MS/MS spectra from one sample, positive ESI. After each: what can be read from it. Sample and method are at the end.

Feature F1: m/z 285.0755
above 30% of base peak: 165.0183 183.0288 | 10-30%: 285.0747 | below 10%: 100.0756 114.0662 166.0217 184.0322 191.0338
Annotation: Ion C16H13O5+, likely [M+H]+ of C16H12O5; structure open. Retention 126 s.
Peak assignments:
- 165.0183 = C8H5O4+
- 183.0288 = C8H7O5+
- 191.0338 = C10H7O4+
- 285.0747 = C16H13O5+ precursor

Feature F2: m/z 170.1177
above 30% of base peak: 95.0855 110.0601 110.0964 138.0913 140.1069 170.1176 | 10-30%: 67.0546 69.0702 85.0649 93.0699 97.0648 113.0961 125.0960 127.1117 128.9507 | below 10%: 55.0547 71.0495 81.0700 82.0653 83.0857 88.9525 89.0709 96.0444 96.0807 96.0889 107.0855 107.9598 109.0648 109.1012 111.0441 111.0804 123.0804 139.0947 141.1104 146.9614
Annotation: Ion C9H16NO2+, likely [M+H]+ of C9H15NO2; structure open. Retention 131 s.
Peak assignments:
- 55.0547 = C4H7+
- 67.0546 = C5H7+
- 69.0702 = C5H9+
- 71.0495 = C4H7O+
- 81.0700 = C6H9+
- 82.0653 = C5H8N+
- 83.0857 = C6H11+
- 85.0649 = C5H9O+
- 93.0699 = C7H9+
- 95.0855 = C7H11+
- 96.0444 = C5H6NO+
- 96.0807 = C6H10N+
- 97.0648 = C6H9O+
- 107.0855 = C8H11+
- 109.0648 = C7H9O+
- 109.1012 = C8H13+
- 110.0601 = C6H8NO+
- 110.0964 = C7H12N+
- 111.0441 = C6H7O2+
- 111.0804 = C7H11O+
- 113.0961 = C7H13O+
- 123.0804 = C8H11O+
- 125.0960 = C8H13O+
- 127.1117 = C8H15O+
- 138.0913 = C8H12NO+
- 140.1069 = C8H14NO+
- 170.1176 = C9H16NO2+ precursor

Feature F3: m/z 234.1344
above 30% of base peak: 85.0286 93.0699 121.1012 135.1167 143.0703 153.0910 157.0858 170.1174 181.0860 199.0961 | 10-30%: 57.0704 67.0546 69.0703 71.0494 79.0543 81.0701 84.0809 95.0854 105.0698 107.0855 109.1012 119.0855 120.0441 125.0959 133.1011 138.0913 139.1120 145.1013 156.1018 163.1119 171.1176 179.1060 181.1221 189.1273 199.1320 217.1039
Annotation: Composition C10H20NO5+; not identified further. This scan alone may not settle the call. Retention 132 s.
Peak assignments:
- 57.0704 = C4H9+
- 67.0546 = C5H7+
- 69.0703 = C5H9+
- 71.0494 = C4H7O+
- 79.0543 = C6H7+
- 81.0701 = C6H9+
- 85.0286 = C4H5O2+
- 93.0699 = C7H9+
- 95.0854 = C7H11+
- 105.0698 = C8H9+
- 107.0855 = C8H11+
- 109.1012 = C8H13+
- 119.0855 = C9H11+
- 125.0959 = C8H13O+
- 139.1120 = C9H15O+
- 143.0703 = C7H11O3+
- 153.0910 = C9H13O2+
- 156.1018 = C8H14NO2+
- 157.0858 = C8H13O3+
- 170.1174 = C9H16NO2+
- 181.0860 = C10H13O3+
- 199.0961 = C10H15O4+

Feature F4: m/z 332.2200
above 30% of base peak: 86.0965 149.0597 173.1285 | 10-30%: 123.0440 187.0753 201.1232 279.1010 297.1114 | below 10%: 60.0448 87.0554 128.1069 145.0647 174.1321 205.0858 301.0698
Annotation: [M+H]+ of C15H29N3O5; a weak lead is Ser-Ile-Ile, CCC(C)C(NC(=O)C(NC(=O)C(N)CO)C(C)CC)C(=O)O or something close to it. Class: Carboxylic acids and derivatives. Retention 132 s.
Peak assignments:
- 60.0448 = C2H6NO+
- 86.0965 = C5H12N+
- 87.0554 = C3H7N2O+
- 123.0440 = C7H7O2+
- 128.1069 = C7H14NO+
- 145.0647 = C10H9O+
- 149.0597 = C9H9O2+
- 173.1285 = C8H17N2O2+
- 201.1232 = C9H17N2O3+
Chance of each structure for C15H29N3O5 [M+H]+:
- 9% Ser-Ile-Ile, CCC(C)C(NC(=O)C(NC(=O)C(N)CO)C(C)CC)C(=O)O
- 4% Ser-Leu-Leu, CC(C)CC(NC(=O)C(CC(C)C)NC(=O)C(N)CO)C(=O)O
- 3% Ser-Ile-Leu, CCC(C)C(NC(=O)C(N)CO)C(=O)NC(CC(C)C)C(=O)O
- 84% other

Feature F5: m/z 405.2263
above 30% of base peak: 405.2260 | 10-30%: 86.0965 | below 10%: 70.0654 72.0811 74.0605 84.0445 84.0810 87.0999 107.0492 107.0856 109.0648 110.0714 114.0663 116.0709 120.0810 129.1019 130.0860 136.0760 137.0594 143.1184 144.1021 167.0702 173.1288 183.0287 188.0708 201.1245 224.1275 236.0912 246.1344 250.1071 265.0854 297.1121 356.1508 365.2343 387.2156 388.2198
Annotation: Losses from the precursor: H2O to 387.2156. Low-mass fragments fit 143.1184 C7H15N2O+, 120.0810 C8H10N+, 116.0709 C5H10NO2+, 107.0856 C8H11+, 86.0965 C5H12N+, 84.0810 C5H10N+, 84.0445 C4H6NO+, 74.0605 C3H8NO+, 72.0811 C4H10N+, 70.0654 C4H8N+. No confident formula. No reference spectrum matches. Retention 133 s.

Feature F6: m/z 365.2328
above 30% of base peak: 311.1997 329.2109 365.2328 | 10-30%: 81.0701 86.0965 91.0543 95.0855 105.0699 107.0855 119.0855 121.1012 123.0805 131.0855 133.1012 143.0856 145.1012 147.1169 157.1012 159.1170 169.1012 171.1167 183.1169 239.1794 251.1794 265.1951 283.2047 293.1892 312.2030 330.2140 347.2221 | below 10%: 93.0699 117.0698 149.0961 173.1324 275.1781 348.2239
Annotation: Losses from the precursor: H2O to 347.2221, 2 H2O to 329.2109, 3 H2O to 311.1997. Low-mass fragments fit 173.1324 C13H17+, 171.1167 C13H15+, 159.1170 C12H15+, 157.1012 C12H13+, 147.1169 C11H15+, 145.1012 C11H13+, 143.0856 C11H11+, 131.0855 C10H11+, 119.0855 C9H11+, 117.0698 C9H9+, 107.0855 C8H11+, 105.0699 C8H9+, 95.0855 C7H11+, 93.0699 C7H9+, 91.0543 C7H7+, 86.0965 C5H12N+, 81.0701 C6H9+. No confident formula. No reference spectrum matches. Retention 136 s.

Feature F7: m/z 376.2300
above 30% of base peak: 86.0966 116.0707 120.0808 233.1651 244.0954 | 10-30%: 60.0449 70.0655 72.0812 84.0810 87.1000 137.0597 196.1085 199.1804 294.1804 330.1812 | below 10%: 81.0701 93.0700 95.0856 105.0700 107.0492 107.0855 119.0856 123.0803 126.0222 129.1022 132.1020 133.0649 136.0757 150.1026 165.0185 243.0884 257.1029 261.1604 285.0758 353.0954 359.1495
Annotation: Low-mass fragments fit 120.0808 C8H10N+, 119.0856 C9H11+, 116.0707 C5H10NO2+, 107.0855 C8H11+, 105.0700 C8H9+, 95.0856 C7H11+, 93.0700 C7H9+, 86.0966 C5H12N+, 84.0810 C5H10N+, 81.0701 C6H9+, 72.0812 C4H10N+, 70.0655 C4H8N+, 60.0449 C2H6NO+. No confident formula. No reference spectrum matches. Retention 139 s.

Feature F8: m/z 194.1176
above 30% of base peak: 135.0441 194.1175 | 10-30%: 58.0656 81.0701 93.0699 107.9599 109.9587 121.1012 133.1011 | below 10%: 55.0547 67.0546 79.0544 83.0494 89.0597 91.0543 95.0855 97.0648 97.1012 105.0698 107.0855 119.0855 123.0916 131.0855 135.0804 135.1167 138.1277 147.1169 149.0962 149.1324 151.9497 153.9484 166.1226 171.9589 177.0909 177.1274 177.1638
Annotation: Ion C11H16NO2+, likely [M+H]+ of C11H15NO2; structure open. Retention 139 s.
Peak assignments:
- 55.0547 = C4H7+
- 58.0656 = C3H8N+
- 67.0546 = C5H7+
- 79.0544 = C6H7+
- 81.0701 = C6H9+
- 83.0494 = C5H7O+
- 91.0543 = C7H7+
- 93.0699 = C7H9+
- 95.0855 = C7H11+
- 97.0648 = C6H9O+
- 97.1012 = C7H13+
- 105.0698 = C8H9+
- 107.0855 = C8H11+
- 119.0855 = C9H11+
- 131.0855 = C10H11+
- 135.0441 = C8H7O2+
- 135.0804 = C9H11O+
- 135.1167 = C10H15+
- 138.1277 = C9H16N+
- 149.0962 = C10H13O+
- 166.1226 = C10H16NO+
- 177.0909 = C11H13O2+
- 194.1175 = C11H16NO2+ precursor

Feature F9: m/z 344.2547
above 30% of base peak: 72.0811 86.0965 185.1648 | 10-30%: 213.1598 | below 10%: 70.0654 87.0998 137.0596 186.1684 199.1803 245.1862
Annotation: [M+H]+ of C17H33N3O4; a weak lead is Val-Leu-Ile, CCC(C)C(NC(=O)C(CC(C)C)NC(=O)C(N)C(C)C)C(=O)O or something close to it. Class: Polypeptides. Retention 139 s.
Peak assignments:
- 70.0654 = C4H8N+
- 72.0811 = C4H10N+
- 86.0965 = C5H12N+
- 137.0596 = C8H9O2+
- 185.1648 = C10H21N2O+
- 199.1803 = C11H23N2O+
- 213.1598 = C11H21N2O2+
- 245.1862 = C12H25N2O3+
Chance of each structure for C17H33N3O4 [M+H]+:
- 6% Val-Ile-Ile, CCC(C)C(NC(=O)C(NC(=O)C(N)C(C)C)C(C)CC)C(=O)O
- 4% Val-Ile-Leu, CCC(C)C(NC(=O)C(N)C(C)C)C(=O)NC(CC(C)C)C(=O)O
- 3% Val-Leu-Ile, CCC(C)C(NC(=O)C(CC(C)C)NC(=O)C(N)C(C)C)C(=O)O
- 87% other

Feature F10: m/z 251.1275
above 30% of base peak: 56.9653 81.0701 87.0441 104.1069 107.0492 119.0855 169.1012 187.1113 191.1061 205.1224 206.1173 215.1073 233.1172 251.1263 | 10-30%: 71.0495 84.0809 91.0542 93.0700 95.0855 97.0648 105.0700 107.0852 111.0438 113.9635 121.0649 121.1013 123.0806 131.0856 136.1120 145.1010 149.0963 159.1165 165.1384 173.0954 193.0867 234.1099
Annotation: Losses from the precursor: H2O to 233.1172, CH2O2 to 205.1224, C2H4O2 to 191.1061, C5H8O4 to 119.0855. Low-mass fragments fit 159.1165 C12H15+, 145.1010 C11H13+, 131.0856 C10H11+, 119.0855 C9H11+, 107.0852 C8H11+, 105.0700 C8H9+, 104.1069 C5H14NO+, 95.0855 C7H11+, 93.0700 C7H9+, 91.0542 C7H7+, 87.0441 C4H7O2+, 84.0809 C5H10N+, 81.0701 C6H9+, 71.0495 C4H7O+. No confident formula. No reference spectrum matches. Retention 141 s.

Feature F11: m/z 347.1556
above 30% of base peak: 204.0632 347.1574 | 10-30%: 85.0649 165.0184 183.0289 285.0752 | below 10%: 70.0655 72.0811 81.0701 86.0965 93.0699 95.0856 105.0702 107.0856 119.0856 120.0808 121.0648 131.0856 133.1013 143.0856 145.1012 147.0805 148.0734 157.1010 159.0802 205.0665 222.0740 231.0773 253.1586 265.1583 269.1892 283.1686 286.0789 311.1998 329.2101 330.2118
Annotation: Low-mass fragments fit 157.1010 C12H13+, 145.1012 C11H13+, 143.0856 C11H11+, 131.0856 C10H11+, 120.0808 C8H10N+, 119.0856 C9H11+, 107.0856 C8H11+, 105.0702 C8H9+, 95.0856 C7H11+, 93.0699 C7H9+, 86.0965 C5H12N+, 81.0701 C6H9+, 72.0811 C4H10N+, 70.0655 C4H8N+. No confident formula. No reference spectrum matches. Retention 142 s.

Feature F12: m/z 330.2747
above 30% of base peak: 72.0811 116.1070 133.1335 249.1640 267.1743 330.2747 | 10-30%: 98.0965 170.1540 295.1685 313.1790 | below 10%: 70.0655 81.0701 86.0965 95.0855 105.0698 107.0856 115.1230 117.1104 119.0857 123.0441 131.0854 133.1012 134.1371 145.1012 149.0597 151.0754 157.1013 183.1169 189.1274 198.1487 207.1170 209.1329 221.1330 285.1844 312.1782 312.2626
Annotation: Ion C17H36N3O3+, likely [M+H]+ of C17H35N3O3; structure open. Retention 147 s.
Peak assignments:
- 70.0655 = C4H8N+
- 72.0811 = C4H10N+
- 81.0701 = C6H9+
- 86.0965 = C5H12N+
- 95.0855 = C7H11+
- 98.0965 = C6H12N+
- 105.0698 = C8H9+
- 107.0856 = C8H11+
- 115.1230 = C6H15N2+
- 116.1070 = C6H14NO+
- 119.0857 = C9H11+
- 123.0441 = C7H7O2+
- 131.0854 = C10H11+
- 133.1335 = C6H17N2O+
- 145.1012 = C11H13+
- 149.0597 = C9H9O2+
- 151.0754 = C9H11O2+
- 157.1013 = C12H13+
- 170.1540 = C10H20NO+
- 198.1487 = C11H20NO2+
- 312.2626 = C17H34N3O2+
- 330.2747 = C17H36N3O3+ precursor

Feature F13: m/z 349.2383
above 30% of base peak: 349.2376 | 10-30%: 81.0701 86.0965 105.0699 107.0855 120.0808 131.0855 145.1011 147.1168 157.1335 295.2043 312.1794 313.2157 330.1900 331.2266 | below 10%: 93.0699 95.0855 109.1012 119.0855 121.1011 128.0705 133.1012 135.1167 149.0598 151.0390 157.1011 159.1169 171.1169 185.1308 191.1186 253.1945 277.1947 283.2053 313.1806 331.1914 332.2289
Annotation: Losses from the precursor: H2O to 331.2266, 2 H2O to 313.2157. Low-mass fragments fit 171.1169 C13H15+, 159.1169 C12H15+, 157.1011 C12H13+, 147.1168 C11H15+, 145.1011 C11H13+, 135.1167 C10H15+, 131.0855 C10H11+, 120.0808 C8H10N+, 119.0855 C9H11+, 109.1012 C8H13+, 107.0855 C8H11+, 105.0699 C8H9+, 95.0855 C7H11+, 93.0699 C7H9+, 86.0965 C5H12N+, 81.0701 C6H9+. No confident formula. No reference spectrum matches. Retention 147 s.

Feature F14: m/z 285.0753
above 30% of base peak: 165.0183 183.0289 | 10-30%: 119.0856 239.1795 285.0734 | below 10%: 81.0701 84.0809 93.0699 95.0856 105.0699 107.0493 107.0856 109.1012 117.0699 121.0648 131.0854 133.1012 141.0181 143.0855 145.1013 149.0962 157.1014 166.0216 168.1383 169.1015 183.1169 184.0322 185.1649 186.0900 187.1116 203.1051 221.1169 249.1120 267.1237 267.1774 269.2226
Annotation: Ion C16H13O5+, likely [M+H]+ of C16H12O5; structure open. Retention 148 s.
Peak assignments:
- 105.0699 = C8H9+
- 107.0493 = C7H7O+
- 117.0699 = C9H9+
- 121.0648 = C8H9O+
- 141.0181 = C6H5O4+
- 165.0183 = C8H5O4+
- 169.1015 = C13H13+
- 183.0289 = C8H7O5+
- 285.0734 = C16H13O5+ precursor

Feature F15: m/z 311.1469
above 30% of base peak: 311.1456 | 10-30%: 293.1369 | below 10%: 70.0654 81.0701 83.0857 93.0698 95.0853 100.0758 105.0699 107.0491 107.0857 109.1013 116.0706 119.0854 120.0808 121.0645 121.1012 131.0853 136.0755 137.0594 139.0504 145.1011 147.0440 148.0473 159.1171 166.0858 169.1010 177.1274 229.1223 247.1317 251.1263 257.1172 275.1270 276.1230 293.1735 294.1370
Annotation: Losses from the precursor: H2O to 293.1369, 2 H2O to 275.1270, C2H4O2 to 251.1263, CH2O2 + H2O to 247.1317. Low-mass fragments fit 169.1010 C13H13+, 159.1171 C12H15+, 145.1011 C11H13+, 131.0853 C10H11+, 120.0808 C8H10N+, 119.0854 C9H11+, 116.0706 C5H10NO2+, 109.1013 C8H13+, 107.0857 C8H11+, 105.0699 C8H9+, 95.0853 C7H11+, 93.0698 C7H9+, 83.0857 C6H11+, 81.0701 C6H9+, 70.0654 C4H8N+. No confident formula. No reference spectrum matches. Retention 150 s.

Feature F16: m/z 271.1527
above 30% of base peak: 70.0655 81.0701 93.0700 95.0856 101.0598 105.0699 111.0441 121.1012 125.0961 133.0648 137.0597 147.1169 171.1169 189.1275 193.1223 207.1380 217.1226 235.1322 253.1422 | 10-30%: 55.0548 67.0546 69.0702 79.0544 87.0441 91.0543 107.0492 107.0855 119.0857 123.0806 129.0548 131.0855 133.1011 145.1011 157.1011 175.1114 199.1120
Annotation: Losses from the precursor: H2O to 253.1422, 2 H2O to 235.1322, CH2O2 + H2O to 207.1380, C6H10O4 to 125.0961. Low-mass fragments fit 171.1169 C13H15+, 157.1011 C12H13+, 147.1169 C11H15+, 145.1011 C11H13+, 131.0855 C10H11+, 119.0857 C9H11+, 107.0855 C8H11+, 105.0699 C8H9+, 95.0856 C7H11+, 93.0700 C7H9+, 91.0543 C7H7+, 87.0441 C4H7O2+, 81.0701 C6H9+, 79.0544 C6H7+, 70.0655 C4H8N+, 69.0702 C5H9+, 67.0546 C5H7+, 55.0548 C4H7+. No confident formula. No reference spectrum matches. Retention 153 s.

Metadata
Source: Rattus norvegicus
Instrument: Q Exactive
Study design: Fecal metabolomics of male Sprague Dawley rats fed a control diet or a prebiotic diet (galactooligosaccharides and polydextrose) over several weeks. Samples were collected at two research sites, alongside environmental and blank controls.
Sample metadata: material: feces
Data set: ONR RatStudy
MassIVE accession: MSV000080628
